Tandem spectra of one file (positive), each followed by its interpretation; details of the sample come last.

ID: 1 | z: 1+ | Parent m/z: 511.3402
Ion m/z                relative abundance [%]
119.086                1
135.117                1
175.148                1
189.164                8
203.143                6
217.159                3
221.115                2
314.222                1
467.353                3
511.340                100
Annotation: Fragments with one fitting formula: 135.117 C10H15+, 119.086 C9H11+. tR 341 s.

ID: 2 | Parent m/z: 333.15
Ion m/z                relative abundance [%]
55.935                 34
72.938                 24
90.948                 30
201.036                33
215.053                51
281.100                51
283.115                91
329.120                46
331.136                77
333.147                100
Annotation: No confident match or formula. tR 343 s.

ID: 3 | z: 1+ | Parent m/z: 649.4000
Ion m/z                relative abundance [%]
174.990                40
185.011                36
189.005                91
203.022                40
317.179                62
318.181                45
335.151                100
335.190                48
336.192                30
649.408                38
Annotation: No confident match or formula. tR 345 s.

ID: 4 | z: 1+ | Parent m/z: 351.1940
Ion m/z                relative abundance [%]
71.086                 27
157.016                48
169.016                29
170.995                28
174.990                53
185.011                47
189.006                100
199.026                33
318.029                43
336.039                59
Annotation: Fragments with one fitting formula: 71.086 C5H11+. tR 346 s.

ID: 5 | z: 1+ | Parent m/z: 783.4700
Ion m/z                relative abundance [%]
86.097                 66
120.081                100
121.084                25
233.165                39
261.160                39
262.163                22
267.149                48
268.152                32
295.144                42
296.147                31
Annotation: Fragments with one fitting formula: 120.081 C8H10N+, 86.097 C5H12N+. Possible markers: 120.081 (phenylalanine immonium), 86.097 (leucine or isoleucine immonium). tR 364 s.

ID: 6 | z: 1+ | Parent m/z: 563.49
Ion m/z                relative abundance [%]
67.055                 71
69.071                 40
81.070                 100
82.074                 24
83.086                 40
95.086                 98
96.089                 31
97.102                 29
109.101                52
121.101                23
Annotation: Fragments with one fitting formula: 109.101 C8H13+, 97.102 C7H13+, 95.086 C7H11+, 83.086 C6H11+, 81.070 C6H9+, 69.071 C5H9+, 67.055 C5H7+. tR 366 s.

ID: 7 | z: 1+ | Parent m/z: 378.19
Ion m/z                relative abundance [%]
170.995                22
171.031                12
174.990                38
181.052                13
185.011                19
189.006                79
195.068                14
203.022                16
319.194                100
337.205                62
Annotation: Unassigned. tR 368 s.

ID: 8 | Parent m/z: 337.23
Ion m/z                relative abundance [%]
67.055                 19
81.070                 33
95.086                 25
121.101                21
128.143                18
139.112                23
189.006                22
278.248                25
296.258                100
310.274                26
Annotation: Fragments with one fitting formula: 139.112 C9H15O+, 128.143 C8H18N+, 95.086 C7H11+, 81.070 C6H9+, 67.055 C5H7+. tR 371 s.

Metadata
Sample origin: Euphorbiaceae
MS platform: Q-Exactive Plus
Preparation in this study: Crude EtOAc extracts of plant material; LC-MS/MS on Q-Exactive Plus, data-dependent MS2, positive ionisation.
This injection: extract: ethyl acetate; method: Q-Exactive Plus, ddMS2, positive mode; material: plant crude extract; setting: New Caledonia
Study: New Caledonian Euphorbiaceae part2
